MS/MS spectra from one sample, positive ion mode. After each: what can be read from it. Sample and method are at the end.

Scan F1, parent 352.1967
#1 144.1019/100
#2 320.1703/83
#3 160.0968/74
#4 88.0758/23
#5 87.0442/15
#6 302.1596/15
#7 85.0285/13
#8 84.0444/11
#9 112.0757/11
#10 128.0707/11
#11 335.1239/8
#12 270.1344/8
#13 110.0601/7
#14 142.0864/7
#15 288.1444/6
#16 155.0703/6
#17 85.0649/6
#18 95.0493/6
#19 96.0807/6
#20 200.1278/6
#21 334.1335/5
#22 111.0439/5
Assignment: Losses from the precursor: CH4O to 320.1703. Candidate ion formulas, none certain: C15H30NO8+, score 0.88. If C15H30NO8+: fragment formulas: 320.1703 C14H26NO7+, 302.1596 C14H24NO6+, 288.1444 C13H22NO6+, 270.1344 C13H20NO5+, 200.1278 C10H18NO3+, 160.0968 C7H14NO3+, 155.0703 C8H11O3+, 111.0439 C6H7O2+, 95.0493 C6H7O+, 87.0442 C4H7O2+, 85.0649 C5H9O+, 85.0285 C4H5O2+. RT 2.6 min.

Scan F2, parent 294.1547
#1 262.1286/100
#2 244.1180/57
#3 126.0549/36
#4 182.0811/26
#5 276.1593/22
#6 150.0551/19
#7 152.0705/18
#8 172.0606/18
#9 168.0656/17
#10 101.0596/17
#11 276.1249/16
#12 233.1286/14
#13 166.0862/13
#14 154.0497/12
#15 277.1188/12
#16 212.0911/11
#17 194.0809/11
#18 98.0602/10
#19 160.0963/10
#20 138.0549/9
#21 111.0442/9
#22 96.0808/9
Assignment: Likely formula C12H23NO7 ([M+H]+, ion C12H24NO7+). Likely class: Organooxygen compounds. RT 2.6 min.
Annotated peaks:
- 96.0808 = C6H10N+
- 98.0602 = C5H8NO+
- 101.0596 = C5H9O2+
- 111.0442 = C6H7O2+
- 126.0549 = C6H8NO2+
- 138.0549 = C7H8NO2+
- 150.0551 = C8H8NO2+
- 152.0705 = C8H10NO2+
- 154.0497 = C7H8NO3+
- 160.0963 = C7H14NO3+
- 166.0862 = C9H12NO2+
- 182.0811 = C9H12NO3+
- 194.0809 = C10H12NO3+
- 212.0911 = C10H14NO4+ (loss of C2H10O3)
- 244.1180 = C11H18NO5+ (loss of CH6O2)
- 262.1286 = C11H20NO6+ (loss of CH4O)

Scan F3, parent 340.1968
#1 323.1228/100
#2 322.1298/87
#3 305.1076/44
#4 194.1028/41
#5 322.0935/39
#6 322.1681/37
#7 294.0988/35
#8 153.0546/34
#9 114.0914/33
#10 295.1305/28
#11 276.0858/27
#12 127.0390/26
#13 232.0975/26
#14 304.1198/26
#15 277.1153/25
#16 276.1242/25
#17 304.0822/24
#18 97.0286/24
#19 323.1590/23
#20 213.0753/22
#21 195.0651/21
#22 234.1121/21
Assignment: Small ions: 127.0390 C6H7O3+, 114.0914 C6H12NO+, 97.0286 C5H5O2+. RT 2.7 min.

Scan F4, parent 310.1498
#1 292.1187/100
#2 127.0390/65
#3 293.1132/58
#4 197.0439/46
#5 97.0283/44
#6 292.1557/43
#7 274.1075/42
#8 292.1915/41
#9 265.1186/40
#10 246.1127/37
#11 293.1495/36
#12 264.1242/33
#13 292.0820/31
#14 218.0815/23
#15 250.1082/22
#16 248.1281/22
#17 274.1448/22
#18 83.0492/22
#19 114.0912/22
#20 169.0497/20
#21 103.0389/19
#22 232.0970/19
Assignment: Small ions: 114.0912 C6H12NO+, 103.0389 C4H7O3+, 97.0283 C5H5O2+, 83.0492 C5H7O+. RT 2.7 min.

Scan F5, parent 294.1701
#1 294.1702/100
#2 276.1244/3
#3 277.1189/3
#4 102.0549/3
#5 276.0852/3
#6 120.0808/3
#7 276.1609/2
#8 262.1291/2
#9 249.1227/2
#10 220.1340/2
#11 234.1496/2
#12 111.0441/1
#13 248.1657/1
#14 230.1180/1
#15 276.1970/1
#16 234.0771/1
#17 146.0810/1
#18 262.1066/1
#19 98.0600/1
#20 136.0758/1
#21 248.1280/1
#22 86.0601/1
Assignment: Tentative composition C16H24NO4+. RT 2.7 min.
Annotated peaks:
- 86.0601 = C4H8NO+
- 98.0600 = C5H8NO+
- 102.0549 = C4H8NO2+
- 111.0441 = C6H7O2+
- 120.0808 = C8H10N+
- 136.0758 = C8H10NO+
- 146.0810 = C6H12NO3+
- 220.1340 = C13H18NO2+ (loss of C3H6O2)
- 230.1180 = C14H16NO2+ (loss of C2H8O2)
- 234.1496 = C14H20NO2+ (loss of C2H4O2)
- 248.1280 = C14H18NO3+ (loss of C2H6O)
- 294.1702 = C16H24NO4+ precursor

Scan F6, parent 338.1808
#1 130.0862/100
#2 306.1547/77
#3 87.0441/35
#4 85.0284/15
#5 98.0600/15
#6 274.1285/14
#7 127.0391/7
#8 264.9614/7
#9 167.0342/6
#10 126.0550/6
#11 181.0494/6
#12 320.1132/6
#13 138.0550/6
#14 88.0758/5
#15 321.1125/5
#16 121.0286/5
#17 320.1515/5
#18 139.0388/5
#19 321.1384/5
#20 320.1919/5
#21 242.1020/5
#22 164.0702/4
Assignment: Likely formula C14H27NO8 ([M+H]+, ion C14H28NO8+). A better scan would help confirm this. RT 2.7 min.
Annotated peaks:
- 85.0284 = C4H5O2+
- 87.0441 = C4H7O2+
- 88.0758 = C4H10NO+
- 98.0600 = C5H8NO+
- 121.0286 = C7H5O2+
- 126.0550 = C6H8NO2+
- 127.0391 = C6H7O3+
- 130.0862 = C6H12NO2+
- 138.0550 = C7H8NO2+
- 139.0388 = C7H7O3+
- 164.0702 = C9H10NO2+
- 167.0342 = C8H7O4+
- 181.0494 = C9H9O4+
- 242.1020 = C11H16NO5+ (loss of C3H12O3)
- 274.1285 = C12H20NO6+ (loss of C2H8O2)
- 306.1547 = C13H24NO7+ (loss of CH4O)

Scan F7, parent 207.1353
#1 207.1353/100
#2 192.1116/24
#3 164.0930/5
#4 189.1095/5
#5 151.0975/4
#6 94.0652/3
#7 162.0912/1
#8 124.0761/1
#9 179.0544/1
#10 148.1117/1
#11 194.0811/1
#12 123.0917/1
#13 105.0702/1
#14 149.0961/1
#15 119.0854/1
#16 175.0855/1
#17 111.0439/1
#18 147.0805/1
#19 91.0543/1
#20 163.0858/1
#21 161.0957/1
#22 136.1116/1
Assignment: Tentative composition C9H15N6+. RT 2.7 min.
Annotated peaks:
- 94.0652 = C6H8N+
- 123.0917 = C7H11N2+ (loss of C2H4N4)
- 151.0975 = C7H11N4+ (loss of C2H4N2)
- 164.0930 = C7H10N5+ (loss of C2H5N)
- 192.1116 = C8H12N6+•
- 207.1353 = C9H15N6+ precursor

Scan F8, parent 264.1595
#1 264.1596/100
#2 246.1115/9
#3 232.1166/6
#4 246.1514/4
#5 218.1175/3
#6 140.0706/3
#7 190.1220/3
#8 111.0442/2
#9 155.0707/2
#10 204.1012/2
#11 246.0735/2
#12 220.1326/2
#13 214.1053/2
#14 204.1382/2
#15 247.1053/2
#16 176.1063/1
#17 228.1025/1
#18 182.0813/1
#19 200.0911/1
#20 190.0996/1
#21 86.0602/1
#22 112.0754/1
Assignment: Tentative composition C15H22NO3+. RT 2.8 min.
Annotated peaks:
- 86.0602 = C4H8NO+
- 111.0442 = C6H7O2+
- 112.0754 = C6H10NO+
- 140.0706 = C7H10NO2+
- 155.0707 = C8H11O3+
- 176.1063 = C11H14NO+ (loss of C4H8O2)
- 182.0813 = C9H12NO3+ (loss of C6H10)
- 190.0996 = C12H14O2+•
- 190.1220 = C12H16NO+ (loss of C3H6O2)
- 204.1012 = C12H14NO2+ (loss of C3H8O)
- 204.1382 = C13H18NO+ (loss of C2H4O2)
- 218.1175 = C13H16NO2+ (loss of C2H6O)
- 220.1326 = C13H18NO2+ (loss of C2H4O)
- 264.1596 = C15H22NO3+ precursor

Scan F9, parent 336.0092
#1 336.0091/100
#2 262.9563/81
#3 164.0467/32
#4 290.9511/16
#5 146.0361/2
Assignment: Losses from the precursor: C2H7N to 290.9511. Candidate ion formulas, none certain: C8H12NNaO10P+, score 0.44; C15H11ClNO4S+, score 0.13. RT 2.8 min.

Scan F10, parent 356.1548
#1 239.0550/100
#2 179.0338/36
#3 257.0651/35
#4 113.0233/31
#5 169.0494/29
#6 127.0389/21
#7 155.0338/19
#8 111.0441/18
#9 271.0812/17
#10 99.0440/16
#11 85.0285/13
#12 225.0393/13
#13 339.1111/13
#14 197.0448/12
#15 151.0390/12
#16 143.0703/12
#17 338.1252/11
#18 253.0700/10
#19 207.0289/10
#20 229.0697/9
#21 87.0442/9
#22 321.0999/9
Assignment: Likely formula C13H22O10 ([M+NH4]+, ion C13H26NO10+). RT 2.8 min.
Annotated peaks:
- 85.0285 = C4H5O2+
- 87.0442 = C4H7O2+
- 99.0440 = C5H7O2+
- 111.0441 = C6H7O2+
- 113.0233 = C5H5O3+
- 127.0389 = C6H7O3+
- 143.0703 = C7H11O3+
- 151.0390 = C8H7O3+
- 155.0338 = C7H7O4+
- 169.0494 = C8H9O4+
- 179.0338 = C9H7O4+
- 225.0393 = C10H9O6+
- 229.0697 = C10H13O6+
- 239.0550 = C11H11O6+
- 253.0700 = C12H13O6+
- 257.0651 = C11H13O7+ (loss of C2H13NO3)
- 271.0812 = C12H15O7+ (loss of CH11NO3)

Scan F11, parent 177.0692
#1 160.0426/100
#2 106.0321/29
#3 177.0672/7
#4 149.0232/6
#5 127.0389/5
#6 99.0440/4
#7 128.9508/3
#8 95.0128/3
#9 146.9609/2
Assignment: Likely formula C6H12N2O2S ([M+H]+, ion C6H13N2O2S+). RT 2.8 min.
Annotated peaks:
- 106.0321 = C3H8NOS+ (loss of C3H5NO)
- 160.0426 = C6H10NO2S+ (loss of NH3)
- 177.0672 = C6H13N2O2S+ precursor

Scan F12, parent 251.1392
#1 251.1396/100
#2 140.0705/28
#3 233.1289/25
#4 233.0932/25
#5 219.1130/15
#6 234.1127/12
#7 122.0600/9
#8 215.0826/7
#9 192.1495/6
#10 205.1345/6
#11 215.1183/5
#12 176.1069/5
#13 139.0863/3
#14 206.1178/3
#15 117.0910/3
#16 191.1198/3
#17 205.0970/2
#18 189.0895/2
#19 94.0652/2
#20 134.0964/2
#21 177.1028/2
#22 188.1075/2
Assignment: Likely formula C13H18N2O3 ([M+H]+, ion C13H19N2O3+). RT 2.8 min.
Annotated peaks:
- 94.0652 = C6H8N+
- 117.0910 = C6H13O2+
- 122.0600 = C7H8NO+
- 134.0964 = C9H12N+
- 139.0863 = C7H11N2O+
- 140.0705 = C7H10NO2+
- 176.1069 = C11H14NO+ (loss of C2H5NO2)
- 177.1028 = C10H13N2O+ (loss of C3H6O2)
- 188.1075 = C12H14NO+ (loss of CH5NO2)
- 205.0970 = C11H13N2O2+ (loss of C2H6O)
- 205.1345 = C12H17N2O+ (loss of CH2O2)
- 206.1178 = C12H16NO2+ (loss of CH3NO)
- 215.1183 = C13H15N2O+ (loss of 2 H2O)
- 219.1130 = C12H15N2O2+ (loss of CH4O)
- 233.1289 = C13H17N2O2+ (loss of H2O)
- 234.1127 = C13H16NO3+ (loss of NH3)
- 251.1396 = C13H19N2O3+ precursor
Structure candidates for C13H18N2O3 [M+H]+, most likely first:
- Cladosin C (major tautomer), CC(C)=C1NC(=O)C(C(=N)C=CCC(C)O)=C1O: 0.14
- none of these: 0.86

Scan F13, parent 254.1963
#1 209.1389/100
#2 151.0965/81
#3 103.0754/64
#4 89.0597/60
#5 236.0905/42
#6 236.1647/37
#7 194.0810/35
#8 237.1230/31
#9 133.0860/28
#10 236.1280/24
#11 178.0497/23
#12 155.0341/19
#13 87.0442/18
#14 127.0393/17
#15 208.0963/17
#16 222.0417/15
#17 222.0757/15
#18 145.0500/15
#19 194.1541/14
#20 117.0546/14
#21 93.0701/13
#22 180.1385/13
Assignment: Likely formula C11H24O5 ([M+NH4]+, ion C11H28NO5+). RT 2.8 min.

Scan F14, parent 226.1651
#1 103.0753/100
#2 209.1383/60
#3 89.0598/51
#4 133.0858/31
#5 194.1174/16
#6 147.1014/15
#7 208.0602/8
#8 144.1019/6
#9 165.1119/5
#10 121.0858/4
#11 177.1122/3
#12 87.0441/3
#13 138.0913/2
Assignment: Likely COCCOCCOCCOCCO (C9H20O5, [M+NH4]+). Likely class: Organooxygen compounds. RT 2.9 min.
Annotated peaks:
- 89.0598 = C4H9O2+
- 103.0753 = C5H11O2+
- 133.0858 = C6H13O3+ (loss of C3H11NO2)
- 147.1014 = C7H15O3+ (loss of C2H9NO2)
- 165.1119 = C7H17O4+ (loss of C2H7NO)
- 209.1383 = C9H21O5+ (loss of NH3)
Structure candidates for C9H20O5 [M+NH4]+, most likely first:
- COCCOCCOCCOCCO: 0.71
- none of these: 0.29

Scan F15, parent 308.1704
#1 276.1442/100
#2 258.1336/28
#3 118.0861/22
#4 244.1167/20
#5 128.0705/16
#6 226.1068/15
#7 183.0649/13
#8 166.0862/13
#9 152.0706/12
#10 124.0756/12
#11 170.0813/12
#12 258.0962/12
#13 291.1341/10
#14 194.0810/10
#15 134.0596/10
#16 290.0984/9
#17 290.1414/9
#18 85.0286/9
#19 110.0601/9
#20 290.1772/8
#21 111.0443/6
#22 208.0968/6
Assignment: Tentative composition C13H26NO7+. This ion alone may not settle the call. RT 2.9 min.
Annotated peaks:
- 85.0286 = C4H5O2+
- 110.0601 = C6H8NO+
- 111.0443 = C6H7O2+
- 118.0861 = C5H12NO2+
- 124.0756 = C7H10NO+
- 128.0705 = C6H10NO2+
- 134.0596 = C8H8NO+
- 152.0706 = C8H10NO2+
- 166.0862 = C9H12NO2+
- 194.0810 = C10H12NO3+
- 208.0968 = C11H14NO3+
- 226.1068 = C11H16NO4+ (loss of C2H10O3)
- 258.1336 = C12H20NO5+ (loss of CH6O2)
- 276.1442 = C12H22NO6+ (loss of CH4O)

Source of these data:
Source given for the study: environmental samples
MS platform: Q Exactive
Study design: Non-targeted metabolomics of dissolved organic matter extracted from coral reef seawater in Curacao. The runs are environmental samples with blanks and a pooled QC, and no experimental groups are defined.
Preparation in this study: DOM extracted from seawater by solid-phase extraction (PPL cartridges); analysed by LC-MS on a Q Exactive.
Sample metadata: method: Q Exactive LC-MS; material: coral reef seawater dissolved organic matter; extract: solid-phase extraction (PPL); setting: coral reef
Dataset: DOM - Curacao Coral Reef
MassIVE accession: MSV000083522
